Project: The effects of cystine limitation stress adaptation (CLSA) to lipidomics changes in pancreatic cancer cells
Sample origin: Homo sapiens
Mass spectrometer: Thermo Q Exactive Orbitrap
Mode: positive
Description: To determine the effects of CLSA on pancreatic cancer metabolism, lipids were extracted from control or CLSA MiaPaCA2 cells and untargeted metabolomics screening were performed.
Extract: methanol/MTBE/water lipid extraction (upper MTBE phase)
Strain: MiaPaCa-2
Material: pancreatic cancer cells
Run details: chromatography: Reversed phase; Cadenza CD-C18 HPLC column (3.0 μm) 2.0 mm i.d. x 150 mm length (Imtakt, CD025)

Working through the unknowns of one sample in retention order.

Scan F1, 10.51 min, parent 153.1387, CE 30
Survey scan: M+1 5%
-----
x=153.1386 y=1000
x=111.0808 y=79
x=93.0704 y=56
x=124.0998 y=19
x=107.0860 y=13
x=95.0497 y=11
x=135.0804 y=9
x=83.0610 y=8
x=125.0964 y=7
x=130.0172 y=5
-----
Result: Best ion formula, uncertain: C9H17N2+.

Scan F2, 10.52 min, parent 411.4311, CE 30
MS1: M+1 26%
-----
x=102.1282 y=1000 C6H16N+
x=310.3103 y=200 C20H40NO+
x=85.1018 y=58 C6H13+
x=60.0816 y=33
x=74.0971 y=31
-----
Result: [M+NH4]+ of C26H51NO; a weak lead is N-butyldocos-13-enamide, CCCCCCCCC=CCCCCCCCCCCCC(=O)NCCCC or something close to it. Estimated probability 0.52.

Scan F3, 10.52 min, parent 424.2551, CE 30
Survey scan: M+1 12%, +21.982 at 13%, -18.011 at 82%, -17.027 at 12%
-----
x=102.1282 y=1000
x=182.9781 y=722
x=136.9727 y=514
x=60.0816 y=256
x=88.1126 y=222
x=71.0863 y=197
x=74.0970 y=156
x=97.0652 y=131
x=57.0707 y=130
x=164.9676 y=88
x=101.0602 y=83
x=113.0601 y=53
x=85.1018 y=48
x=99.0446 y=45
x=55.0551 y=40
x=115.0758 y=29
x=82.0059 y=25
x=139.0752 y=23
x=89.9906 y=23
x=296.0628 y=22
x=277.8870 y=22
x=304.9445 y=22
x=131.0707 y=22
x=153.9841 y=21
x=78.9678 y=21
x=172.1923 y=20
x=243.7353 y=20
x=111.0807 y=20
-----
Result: Small ions: 113.0601 C6H9O2+, 102.1282 C6H16N+, 101.0602 C5H9O2+, 97.0652 C6H9O+, 88.1126 C5H14N+, 74.0970 C4H12N+, 71.0863 C5H11+, 57.0707 C4H9+.

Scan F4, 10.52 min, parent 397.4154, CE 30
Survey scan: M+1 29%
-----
x=88.1126 y=1000 C5H14N+
x=102.1282 y=136 C6H16N+
x=310.3101 y=84 C20H40NO+ (C5H13N lost)
x=209.0783 y=72
x=60.0815 y=25
x=123.0418 y=23
x=142.1227 y=22
x=59.0611 y=20
-----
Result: Best ion formula, uncertain: C25H53N2O+. Estimated probability 0.70.
Ranked candidates for C25H49NO [M+NH4]+: amylamine-C20:1, CCCCCCCCC=CCCCCCCCCCC(=O)NCCCCC (0.30); N-[(Z)-octadec-9-enyl]heptanamide, CCCCCCCCC=CCCCCCCCCNC(=O)CCCCCC (0.03); not listed (0.67)

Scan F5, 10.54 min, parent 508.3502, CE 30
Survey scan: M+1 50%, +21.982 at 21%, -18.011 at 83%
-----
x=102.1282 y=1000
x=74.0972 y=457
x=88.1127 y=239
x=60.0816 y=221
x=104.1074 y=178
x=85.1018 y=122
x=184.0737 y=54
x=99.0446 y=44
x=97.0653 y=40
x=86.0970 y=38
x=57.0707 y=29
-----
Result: Ranked ion formulas (unconfirmed): C25H50NO9+ (98% of fragment height). Small ions: 104.1074 C5H14NO+, 102.1282 C6H16N+, 88.1127 C5H14N+, 85.1018 C6H13+, 74.0972 C4H12N+, 60.0816 C3H10N+. Commonly read as 104.1074 (choline), though other structures fit.

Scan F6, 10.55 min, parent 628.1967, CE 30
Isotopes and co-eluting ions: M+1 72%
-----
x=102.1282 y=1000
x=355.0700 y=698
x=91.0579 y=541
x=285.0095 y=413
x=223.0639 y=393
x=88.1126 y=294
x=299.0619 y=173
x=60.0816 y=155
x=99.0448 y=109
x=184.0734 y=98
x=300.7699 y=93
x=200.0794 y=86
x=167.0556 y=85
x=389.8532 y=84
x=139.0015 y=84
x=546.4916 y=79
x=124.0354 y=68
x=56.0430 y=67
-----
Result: Small ions: 102.1282 C6H16N+, 99.0448 C5H7O2+, 88.1126 C5H14N+, 60.0816 C3H10N+.

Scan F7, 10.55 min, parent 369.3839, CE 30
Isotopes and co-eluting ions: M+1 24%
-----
x=310.3105 y=1000 C20H40NO+ (C3H9N lost)
x=60.0816 y=409 C3H10N+
x=102.1282 y=337 C6H16N+
x=209.0783 y=214
x=88.1126 y=186 C5H14N+
x=327.0782 y=104
x=59.0612 y=56 C2H7N2+
x=74.0972 y=55 C4H12N+
x=101.0603 y=42
x=72.0451 y=42 C3H6NO+
x=95.0861 y=35
x=123.0419 y=30
x=97.0652 y=28
x=113.0603 y=26
x=123.0804 y=25
x=195.8184 y=24
x=69.0705 y=24
x=314.8530 y=23
x=85.0040 y=22
x=131.8737 y=22
x=338.9842 y=21
x=96.0900 y=21
x=131.8793 y=21
-----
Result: Likely formula C23H49N2O ([M]+, ion C23H49N2O+). Estimated probability 0.85.
Ranked candidates for C23H49N2O [M]+: 3-(heptadecanoylamino)propyl-trimethylazanium, CCCCCCCCCCCCCCCCC(=O)NCCC[N+](C)(C)C (0.14); trimethyl-[2-(octadecanoylamino)ethyl]azanium, CCCCCCCCCCCCCCCCCC(=O)NCC[N+](C)(C)C (0.05); not listed (0.81)

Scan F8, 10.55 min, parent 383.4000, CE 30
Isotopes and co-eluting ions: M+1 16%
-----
x=74.0972 y=1000 C4H12N+
x=310.3104 y=552 C20H40NO+ (C4H11N lost)
x=102.1282 y=270 C6H16N+
x=88.1127 y=129 C5H14N+
x=137.0574 y=50
x=60.0816 y=50 C3H10N+
x=123.0419 y=48
x=121.0627 y=44
x=97.0650 y=35
x=85.1018 y=34
x=123.0807 y=34
x=81.0706 y=34
x=160.8304 y=32
x=278.1824 y=31
x=209.0788 y=30
x=295.1518 y=30
x=212.0457 y=30
x=58.8938 y=28
x=138.1148 y=28
x=59.0500 y=28
x=260.2461 y=27
x=107.8614 y=26
x=221.8176 y=25
x=185.0498 y=25
x=168.9337 y=24
x=111.9650 y=23
-----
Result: Best ion formula, uncertain: C24H51N2O+. Estimated probability 0.60.

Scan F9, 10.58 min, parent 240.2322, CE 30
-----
x=240.2322 y=1000 precursor
x=100.1125 y=377 C6H14N+
x=86.0971 y=143 C5H12N+
x=183.1857 y=62
x=89.0602 y=54
x=140.1434 y=52 C9H18N+
x=141.1387 y=38
x=72.0815 y=37 C4H10N+
x=141.1273 y=34 C9H17O+ (C6H13N lost)
x=83.0861 y=18 C6H11+
x=123.0805 y=18 C8H11O+
x=195.1228 y=17
x=83.0497 y=17 C5H7O+
x=59.0499 y=16 C3H7O+
x=222.2049 y=15
x=180.1749 y=15
x=103.0759 y=15
x=121.1014 y=14
x=158.1541 y=14
x=126.1279 y=14
x=155.1541 y=13
x=195.1857 y=13
x=136.1119 y=12
x=164.0789 y=12
x=123.1171 y=12
x=163.0757 y=12
x=109.1017 y=12
x=97.1017 y=11
x=97.0655 y=10
x=113.0602 y=10
x=73.0292 y=10
x=111.0445 y=10
x=71.0863 y=10
x=57.0707 y=9
x=139.0752 y=9
x=98.0969 y=9
-----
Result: Best ion formula, uncertain: C15H30NO+. Estimated probability 0.78.

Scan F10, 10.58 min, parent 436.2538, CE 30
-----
x=102.1282 y=1000
x=74.0971 y=852
x=60.0816 y=385
x=72.0451 y=333
x=99.0446 y=231 C5H7O2+
x=97.0653 y=176 C6H9O+
x=88.1126 y=166
x=85.1019 y=106 C6H13+
x=113.0600 y=86 C6H9O2+
x=57.0707 y=62 C4H9+
x=123.0807 y=50 C8H11O+
x=71.0498 y=45 C4H7O+
x=115.0756 y=44 C6H11O2+
x=55.0550 y=42 C4H7+
x=149.0229 y=41 C8H5O3+
x=101.0600 y=41 C5H9O2+
x=73.0654 y=40 C4H9O+
x=106.0326 y=40
x=98.9847 y=38
x=57.0343 y=37
x=71.0863 y=24
-----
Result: Best ion formula, uncertain: C20H38NO9+. This spectrum alone may not be enough to confirm it. Estimated probability 0.66. The spectrum may be mixed.

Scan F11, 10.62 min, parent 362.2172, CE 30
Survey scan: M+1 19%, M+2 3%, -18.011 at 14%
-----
x=102.1282 y=1000
x=74.0971 y=311
x=99.0445 y=153 C5H7O2+
x=60.0816 y=137
x=88.1127 y=122
x=85.1018 y=114 C6H13+
x=97.0653 y=100 C6H9O+
x=113.0601 y=51 C6H9O2+
x=101.0601 y=47 C5H9O2+
x=55.0551 y=35
x=57.0343 y=35
x=111.0808 y=31
x=123.0807 y=30
x=71.0499 y=28
x=85.0655 y=25
x=115.0757 y=24
x=69.0706 y=24
x=59.0499 y=21
-----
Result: Best ion formula, uncertain: C17H32NO7+. Estimated probability 0.88.

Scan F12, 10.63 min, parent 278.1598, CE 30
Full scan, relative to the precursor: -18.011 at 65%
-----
x=115.0757 y=1000 C6H11O2+
x=97.0653 y=747 C6H9O+
x=125.0599 y=254 C7H9O2+
x=222.1208 y=159
x=101.0602 y=151 C5H9O2+
x=149.0234 y=140 C8H5O3+
x=69.0706 y=106 C5H9+
x=57.0343 y=100 C3H5O+
x=123.0805 y=89 C8H11O+
x=60.0816 y=81
x=169.0859 y=78 C9H13O3+
x=221.1172 y=73
x=143.0702 y=65 C7H11O3+
x=55.0551 y=65 C4H7+
x=109.0652 y=59 C7H9O+
x=57.0707 y=58 C4H9+
x=59.0500 y=51 C3H7O+
x=165.0910 y=48 C10H13O2+
x=74.0971 y=46
x=111.0444 y=42 C6H7O2+
x=113.0600 y=40
x=127.0756 y=34
x=99.0445 y=32
x=99.0809 y=31
x=95.0860 y=30
x=73.0655 y=27
x=165.0545 y=27
x=90.9773 y=26
x=139.0752 y=25
-----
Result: Likely formula C12H20O6 ([M+NH4]+, ion C12H24NO6+). Estimated probability 0.80.

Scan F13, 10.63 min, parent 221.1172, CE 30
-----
x=221.1173 y=1000 precursor
x=165.0547 y=466 C9H9O3+ (C4H8 lost)
x=57.0707 y=223 C4H9+
x=179.1068 y=207 C11H15O2+ (C2H2O lost)
x=193.1225 y=185 C12H17O2+ (CO lost)
x=137.0598 y=159 C8H9O2+ (C5H8O lost)
x=161.0961 y=118 C11H13O+ (C2H4O2 lost)
x=87.0446 y=69 C4H7O2+
x=175.1118 y=67 C12H15O+ (CH2O2 lost)
x=203.1068 y=44 C13H15O2+ (H2O lost)
x=90.9772 y=41
x=101.0601 y=39 C5H9O2+
x=151.1120 y=36 C10H15O+ (C3H2O2 lost)
x=118.1230 y=36
x=59.0500 y=31 C3H7O+
x=125.0599 y=30 C7H9O2+ (C6H8O lost)
x=123.0807 y=26 C8H11O+ (C5H6O2 lost)
x=133.1012 y=24 C10H13+ (C3H4O3 lost)
x=163.1119 y=19
x=111.0444 y=18
x=163.0753 y=16
x=165.0910 y=15
x=109.0651 y=14
-----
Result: Likely formula C13H16O3 ([M+H]+, ion C13H17O3+). Estimated probability 0.80.

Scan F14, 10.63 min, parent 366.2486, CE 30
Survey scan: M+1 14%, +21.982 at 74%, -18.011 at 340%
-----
x=60.0816 y=1000
x=102.1282 y=992
x=88.1127 y=398
x=74.0971 y=151
x=101.0602 y=135 C5H9O2+
x=97.0653 y=125 C6H9O+
x=70.0619 y=115
x=85.1017 y=87 C6H13+
x=113.0599 y=79 C6H9O2+
x=99.0445 y=55 C5H7O2+
x=131.0703 y=53 C6H11O3+
x=95.0862 y=52 C7H11+
x=159.1172 y=41 C12H15+
x=109.1015 y=33
x=69.0707 y=32
x=59.0500 y=31
x=71.0862 y=30
x=111.0810 y=29
x=302.7456 y=27
x=357.1391 y=27
x=157.1013 y=27
x=123.0810 y=24
x=341.7536 y=24
x=71.0498 y=23
x=136.0495 y=23
x=55.0551 y=21
x=57.0707 y=21
-----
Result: Best ion formula, uncertain: C17H36NO7+. Estimated probability 0.79.

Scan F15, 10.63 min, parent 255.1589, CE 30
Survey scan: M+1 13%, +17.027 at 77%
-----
x=111.0444 y=1000 C6H7O2+
x=191.1067 y=909 C12H15O2+ (C2H8O2 lost)
x=97.0653 y=798 C6H9O+
x=123.0807 y=786 C8H11O+
x=95.0860 y=665 C7H11+
x=99.0446 y=657 C5H7O2+
x=167.1066 y=562 C10H15O2+ (C4H8O2 lost)
x=139.1118 y=479 C9H15O+
x=109.1016 y=462 C8H13+
x=195.1381 y=407 C12H19O2+ (C2H4O2 lost)
x=219.1013 y=405
x=109.0652 y=371 C7H9O+
x=121.1013 y=357 C9H13+
x=101.0601 y=354 C5H9O2+
x=201.0907 y=351
x=137.0962 y=337 C9H13O+
x=69.0808 y=289
x=179.1065 y=285 C11H15O2+ (C3H8O2 lost)
x=177.0911 y=284 C11H13O2+ (C3H10O2 lost)
x=209.1173 y=274 C12H17O3+ (C2H6O lost)
x=149.0961 y=252 C10H13O+
x=111.0808 y=249 C7H11O+
x=107.0860 y=238 C8H11+
x=173.0962 y=226 C12H13O+ (C2H10O3 lost)
x=69.0706 y=222 C5H9+
x=219.1381 y=217 C14H19O2+ (2 H2O lost)
x=135.0806 y=210 C9H11O+
x=81.0705 y=203 C6H9+
x=159.1169 y=194 C12H15+ (C2H8O4 lost)
x=151.0754 y=185 C9H11O2+
x=93.0704 y=177 C7H9+
x=149.1327 y=175 C11H17+
x=237.1124 y=175
x=83.0862 y=172 C6H11+
x=125.0962 y=172 C8H13O+
x=59.0500 y=171 C3H7O+
-----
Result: Likely formula C14H22O4 ([M+H]+, ion C14H23O4+). Estimated probability 0.78.

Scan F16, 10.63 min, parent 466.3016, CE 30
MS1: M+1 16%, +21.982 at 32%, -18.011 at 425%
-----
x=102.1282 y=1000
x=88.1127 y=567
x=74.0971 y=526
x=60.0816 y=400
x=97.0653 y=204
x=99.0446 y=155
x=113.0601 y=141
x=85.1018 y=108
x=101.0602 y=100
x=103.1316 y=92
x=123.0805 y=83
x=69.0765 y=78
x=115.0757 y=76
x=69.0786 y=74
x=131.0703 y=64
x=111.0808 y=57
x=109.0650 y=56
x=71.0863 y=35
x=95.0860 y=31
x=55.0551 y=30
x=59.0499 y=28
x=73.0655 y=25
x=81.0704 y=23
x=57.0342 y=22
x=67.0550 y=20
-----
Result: Ranked ion formulas (unconfirmed): C22H44NO9+ (78% of fragment height). Under C22H44NO9+: peaks explained: 131.0703 C6H11O3+, 123.0805 C8H11O+, 115.0757 C6H11O2+, 113.0601 C6H9O2+, 111.0808 C7H11O+, 109.0650 C7H9O+, 101.0602 C5H9O2+, 99.0446 C5H7O2+, 97.0653 C6H9O+, 85.1018 C6H13+.
